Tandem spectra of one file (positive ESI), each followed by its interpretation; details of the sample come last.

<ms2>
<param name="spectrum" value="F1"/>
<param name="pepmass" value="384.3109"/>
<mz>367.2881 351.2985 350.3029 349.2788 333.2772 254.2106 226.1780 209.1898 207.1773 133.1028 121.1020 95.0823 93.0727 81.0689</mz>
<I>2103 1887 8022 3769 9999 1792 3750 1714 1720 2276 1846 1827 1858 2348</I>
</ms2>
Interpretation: Formula: undetermined. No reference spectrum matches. Elutes at 394 s.

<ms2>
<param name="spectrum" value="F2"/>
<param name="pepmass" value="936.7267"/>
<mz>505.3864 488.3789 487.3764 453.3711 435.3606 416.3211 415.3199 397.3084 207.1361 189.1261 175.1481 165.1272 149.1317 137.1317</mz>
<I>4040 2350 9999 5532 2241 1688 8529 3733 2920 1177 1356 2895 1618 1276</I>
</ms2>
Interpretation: Formula: undetermined. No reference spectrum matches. Elutes at 421 s.

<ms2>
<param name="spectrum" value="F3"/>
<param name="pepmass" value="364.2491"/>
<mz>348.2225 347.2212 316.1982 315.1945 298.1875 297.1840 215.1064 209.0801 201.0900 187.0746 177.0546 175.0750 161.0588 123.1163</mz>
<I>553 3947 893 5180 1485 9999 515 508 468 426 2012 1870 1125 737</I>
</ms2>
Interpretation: Ion formula probably C21H34NO4+. This scan alone may not settle the call. Elutes at 400 s.

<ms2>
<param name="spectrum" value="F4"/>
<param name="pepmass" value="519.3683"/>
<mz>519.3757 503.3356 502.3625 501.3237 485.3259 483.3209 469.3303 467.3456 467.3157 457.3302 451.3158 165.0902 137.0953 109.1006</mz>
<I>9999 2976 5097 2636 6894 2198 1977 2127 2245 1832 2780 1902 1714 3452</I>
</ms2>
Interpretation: Formula: undetermined. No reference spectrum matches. Elutes at 390 s.

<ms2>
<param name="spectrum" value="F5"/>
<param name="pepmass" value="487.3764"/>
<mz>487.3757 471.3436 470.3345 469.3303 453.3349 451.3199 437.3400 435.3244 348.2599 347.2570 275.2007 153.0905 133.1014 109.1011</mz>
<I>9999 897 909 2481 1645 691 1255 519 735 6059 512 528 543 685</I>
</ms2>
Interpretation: By mass alone: 109.1011 C8H13+. Formula: undetermined. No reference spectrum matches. Elutes at 396 s.

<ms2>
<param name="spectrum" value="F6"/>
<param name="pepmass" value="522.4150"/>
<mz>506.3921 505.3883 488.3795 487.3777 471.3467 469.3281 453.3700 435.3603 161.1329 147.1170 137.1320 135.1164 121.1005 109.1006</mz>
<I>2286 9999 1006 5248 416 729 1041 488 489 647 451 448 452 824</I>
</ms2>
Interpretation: Ion formula probably C31H56NO5+. Elutes at 415 s.
Annotated peaks: 505.3883 = C31H53O5+ (NH3 lost); 487.3777 = C31H51O4+ (H2O + NH3 lost); 137.1320 = C10H17+; 109.1006 = C8H13+

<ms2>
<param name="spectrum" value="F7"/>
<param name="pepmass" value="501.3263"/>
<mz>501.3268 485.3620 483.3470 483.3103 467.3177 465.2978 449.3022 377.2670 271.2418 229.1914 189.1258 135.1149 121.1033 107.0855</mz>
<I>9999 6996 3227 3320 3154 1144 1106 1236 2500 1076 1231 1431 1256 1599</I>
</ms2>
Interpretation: By mass alone: 107.0855 C8H11+. Formula: undetermined. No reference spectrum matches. Elutes at 422 s.

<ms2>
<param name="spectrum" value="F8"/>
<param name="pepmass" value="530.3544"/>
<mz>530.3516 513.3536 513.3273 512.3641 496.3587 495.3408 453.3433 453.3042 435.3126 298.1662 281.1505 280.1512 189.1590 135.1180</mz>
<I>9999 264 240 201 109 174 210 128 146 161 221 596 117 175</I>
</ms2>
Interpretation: Losses from the precursor: NH3 to 513.3273. Formula: undetermined. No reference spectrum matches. Elutes at 422 s.

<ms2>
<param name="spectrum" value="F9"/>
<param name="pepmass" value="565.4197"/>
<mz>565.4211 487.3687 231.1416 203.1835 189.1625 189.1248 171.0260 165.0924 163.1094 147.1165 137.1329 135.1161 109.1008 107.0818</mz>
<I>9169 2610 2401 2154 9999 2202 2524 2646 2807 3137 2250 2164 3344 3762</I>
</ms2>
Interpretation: By mass alone: 137.1329 C10H17+, 107.0818 C3H11N2O2+. Formula: undetermined. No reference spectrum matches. Elutes at 422 s.

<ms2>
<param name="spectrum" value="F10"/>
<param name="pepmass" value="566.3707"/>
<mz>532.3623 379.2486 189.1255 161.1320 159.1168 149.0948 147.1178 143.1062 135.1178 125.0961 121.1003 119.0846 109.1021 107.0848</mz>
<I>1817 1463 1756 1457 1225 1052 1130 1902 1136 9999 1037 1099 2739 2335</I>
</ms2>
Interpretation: Ion formula probably C31H52NO8+. Elutes at 400 s.
Annotated peaks: 379.2486 = C22H35O5+; 143.1062 = C8H15O2+; 125.0961 = C8H13O+; 109.1021 = C8H13+

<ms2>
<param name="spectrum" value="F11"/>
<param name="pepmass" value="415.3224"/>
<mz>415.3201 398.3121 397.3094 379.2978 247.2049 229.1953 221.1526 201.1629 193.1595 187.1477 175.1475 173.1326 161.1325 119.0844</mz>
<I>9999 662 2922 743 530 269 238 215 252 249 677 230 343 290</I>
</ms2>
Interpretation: Composition C27H43O3+; not identified further. This scan alone may not settle the call. Elutes at 414 s.
Annotated peaks: 415.3201 = precursor; 397.3094 = C27H41O2+ (H2O lost); 229.1953 = C17H25+; 193.1595 = C13H21O+; 187.1477 = C14H19+; 173.1326 = C13H17+

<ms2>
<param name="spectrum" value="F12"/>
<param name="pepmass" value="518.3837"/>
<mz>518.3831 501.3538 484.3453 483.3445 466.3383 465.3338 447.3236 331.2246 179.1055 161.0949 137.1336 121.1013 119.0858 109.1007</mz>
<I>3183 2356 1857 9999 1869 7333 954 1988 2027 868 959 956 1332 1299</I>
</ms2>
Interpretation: Ion formula probably C31H52NO5+. Another ion of the same compound would help confirm this. Elutes at 396 s.

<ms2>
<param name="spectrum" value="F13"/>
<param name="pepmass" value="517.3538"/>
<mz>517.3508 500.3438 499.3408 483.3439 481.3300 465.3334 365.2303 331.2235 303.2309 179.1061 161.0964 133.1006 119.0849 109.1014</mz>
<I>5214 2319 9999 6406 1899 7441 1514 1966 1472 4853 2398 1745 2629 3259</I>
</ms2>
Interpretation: Composition C31H49O6+; not identified further. Another ion of the same compound would help confirm this. Elutes at 405 s.

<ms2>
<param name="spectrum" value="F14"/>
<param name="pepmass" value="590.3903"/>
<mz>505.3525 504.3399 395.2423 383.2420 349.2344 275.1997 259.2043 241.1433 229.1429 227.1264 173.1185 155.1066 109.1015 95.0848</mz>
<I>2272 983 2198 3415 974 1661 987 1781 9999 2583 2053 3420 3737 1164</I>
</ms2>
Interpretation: By mass alone: 173.1185 C9H17O3+, 109.1015 C8H13+. Formula: undetermined. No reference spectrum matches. Elutes at 407 s.

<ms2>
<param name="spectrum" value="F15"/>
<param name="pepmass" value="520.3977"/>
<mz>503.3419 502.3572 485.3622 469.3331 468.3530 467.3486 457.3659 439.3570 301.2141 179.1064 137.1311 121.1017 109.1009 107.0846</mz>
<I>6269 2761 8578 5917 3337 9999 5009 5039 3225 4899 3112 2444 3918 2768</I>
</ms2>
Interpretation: Losses from the precursor: H2O + NH3 to 485.3622. By mass alone: 109.1009 C8H13+. Formula: undetermined. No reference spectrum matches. Elutes at 419 s.

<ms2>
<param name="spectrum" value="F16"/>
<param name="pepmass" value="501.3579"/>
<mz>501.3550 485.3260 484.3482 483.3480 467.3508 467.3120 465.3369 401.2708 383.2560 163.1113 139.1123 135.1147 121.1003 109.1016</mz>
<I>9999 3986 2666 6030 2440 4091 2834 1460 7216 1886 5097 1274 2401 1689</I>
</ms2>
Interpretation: Losses from the precursor: H2O to 483.3480, 2 H2O to 465.3369. By mass alone: 109.1016 C8H13+. Ranked ion formulas (unconfirmed): C29H50NaO5+, score 0.20. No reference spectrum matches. Elutes at 400 s.

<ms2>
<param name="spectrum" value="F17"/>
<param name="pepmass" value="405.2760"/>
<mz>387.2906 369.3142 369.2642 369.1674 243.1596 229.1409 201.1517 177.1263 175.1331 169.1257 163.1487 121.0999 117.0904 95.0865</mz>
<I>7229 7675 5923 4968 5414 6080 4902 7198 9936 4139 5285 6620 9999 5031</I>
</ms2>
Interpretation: Ion formula probably C23H37N2O4+. Elutes at 401 s.

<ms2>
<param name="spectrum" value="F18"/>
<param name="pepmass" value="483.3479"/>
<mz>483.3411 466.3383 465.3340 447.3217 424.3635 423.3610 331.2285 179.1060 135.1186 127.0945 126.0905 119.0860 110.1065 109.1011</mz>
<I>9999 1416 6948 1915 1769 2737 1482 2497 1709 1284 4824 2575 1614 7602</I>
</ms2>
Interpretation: By mass alone: 119.0860 C9H11+, 109.1011 C8H13+. Formula: undetermined. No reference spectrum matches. Elutes at 407 s.

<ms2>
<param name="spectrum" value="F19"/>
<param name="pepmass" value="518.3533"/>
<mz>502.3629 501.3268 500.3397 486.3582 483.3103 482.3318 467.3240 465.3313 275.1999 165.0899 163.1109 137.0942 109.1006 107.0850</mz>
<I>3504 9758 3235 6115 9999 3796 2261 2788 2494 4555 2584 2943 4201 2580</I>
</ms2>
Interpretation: Losses from the precursor: NH3 to 501.3268, 2 H2O to 482.3318. Formula: undetermined. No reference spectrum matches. Elutes at 391 s.

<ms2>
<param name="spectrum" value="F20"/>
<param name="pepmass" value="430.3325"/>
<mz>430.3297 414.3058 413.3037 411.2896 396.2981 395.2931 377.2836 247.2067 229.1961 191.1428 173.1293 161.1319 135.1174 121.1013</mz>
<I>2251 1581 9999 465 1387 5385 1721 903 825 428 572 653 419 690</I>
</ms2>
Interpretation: Ion formula probably C27H44NO3+. Another ion of the same compound would help confirm this. Elutes at 395 s.

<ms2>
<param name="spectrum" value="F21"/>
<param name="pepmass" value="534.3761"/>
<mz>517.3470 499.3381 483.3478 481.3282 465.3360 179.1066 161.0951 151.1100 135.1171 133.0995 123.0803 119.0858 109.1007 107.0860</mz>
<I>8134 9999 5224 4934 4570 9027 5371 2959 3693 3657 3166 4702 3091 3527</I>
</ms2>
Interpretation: Ion C31H52NO6+, likely [M+NH4]+ of C31H48O6; structure open. Elutes at 389 s.

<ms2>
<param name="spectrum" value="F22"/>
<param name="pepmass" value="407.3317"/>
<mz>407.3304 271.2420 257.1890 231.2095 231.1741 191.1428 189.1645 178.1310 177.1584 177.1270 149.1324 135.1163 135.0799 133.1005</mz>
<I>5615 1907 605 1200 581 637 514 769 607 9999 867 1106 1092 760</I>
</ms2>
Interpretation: Ion formula probably C29H43O+. Elutes at 412 s.
Annotated peaks: 407.3304 = precursor; 271.2420 = C20H31+; 231.1741 = C16H23O+; 191.1428 = C13H19O+; 189.1645 = C14H21+; 177.1270 = C12H17O+; 135.0799 = C9H11O+

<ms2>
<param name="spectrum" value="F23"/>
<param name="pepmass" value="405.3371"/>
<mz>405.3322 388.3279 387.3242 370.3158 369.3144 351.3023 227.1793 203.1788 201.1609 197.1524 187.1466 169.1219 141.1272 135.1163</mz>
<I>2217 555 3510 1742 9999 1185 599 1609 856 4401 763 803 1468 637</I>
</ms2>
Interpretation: Ion formula probably C26H45O3+. Elutes at 405 s.

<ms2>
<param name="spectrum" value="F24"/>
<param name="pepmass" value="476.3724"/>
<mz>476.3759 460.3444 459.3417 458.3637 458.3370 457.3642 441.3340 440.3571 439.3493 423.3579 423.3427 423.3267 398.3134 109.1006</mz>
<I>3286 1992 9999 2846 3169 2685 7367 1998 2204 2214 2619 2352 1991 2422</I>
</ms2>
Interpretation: Composition C29H50NO4+; not identified further. This scan alone may not settle the call. Elutes at 410 s.

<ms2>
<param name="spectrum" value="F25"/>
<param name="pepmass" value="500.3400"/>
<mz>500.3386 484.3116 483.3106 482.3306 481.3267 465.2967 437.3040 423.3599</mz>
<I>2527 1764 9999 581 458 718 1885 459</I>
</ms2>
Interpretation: Ion formula probably C30H46NO5+. Elutes at 393 s.
Annotated peaks: 500.3386 = precursor; 483.3106 = C30H43O5+ (NH3 lost); 482.3306 = C30H44NO4+ (H2O lost); 437.3040 = C29H41O3+ (CH5NO2 lost)

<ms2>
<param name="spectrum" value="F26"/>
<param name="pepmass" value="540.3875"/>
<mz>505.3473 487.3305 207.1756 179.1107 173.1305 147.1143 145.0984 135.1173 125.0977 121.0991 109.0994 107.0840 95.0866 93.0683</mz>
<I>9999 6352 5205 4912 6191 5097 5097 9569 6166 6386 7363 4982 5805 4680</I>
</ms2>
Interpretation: Ion formula probably C30H54NO7+. This scan alone may not settle the call. Some main peaks are unassigned, so the spectrum may be mixed. Elutes at 407 s.

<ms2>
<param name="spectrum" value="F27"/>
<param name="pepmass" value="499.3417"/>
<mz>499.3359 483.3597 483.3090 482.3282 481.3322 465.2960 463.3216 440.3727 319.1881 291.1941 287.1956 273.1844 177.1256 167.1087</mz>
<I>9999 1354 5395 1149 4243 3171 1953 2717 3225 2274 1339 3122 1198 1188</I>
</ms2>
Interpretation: Losses from the precursor: H2O to 481.3322, 2 H2O to 463.3216. Formula: undetermined. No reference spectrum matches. Elutes at 411 s.

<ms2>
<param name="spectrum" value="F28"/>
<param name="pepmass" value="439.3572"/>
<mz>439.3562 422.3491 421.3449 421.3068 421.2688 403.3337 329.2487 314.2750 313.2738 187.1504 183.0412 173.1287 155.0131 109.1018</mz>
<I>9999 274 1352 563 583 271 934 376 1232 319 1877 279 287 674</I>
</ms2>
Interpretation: Ion formula probably C30H47O2+. Elutes at 418 s.

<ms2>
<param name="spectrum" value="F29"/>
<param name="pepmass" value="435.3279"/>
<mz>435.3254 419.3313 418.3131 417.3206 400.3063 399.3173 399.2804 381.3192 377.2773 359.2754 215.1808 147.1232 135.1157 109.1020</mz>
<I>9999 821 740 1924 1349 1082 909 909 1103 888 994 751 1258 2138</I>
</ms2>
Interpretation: Ion formula probably C30H43O2+. May be an in-source fragment. Elutes at 393 s.

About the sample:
Source given for the study: eudicotyledons
MS platform: Maxis II q-TOF
Preparation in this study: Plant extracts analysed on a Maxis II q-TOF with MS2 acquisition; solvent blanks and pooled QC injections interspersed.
Project: Various plant parts
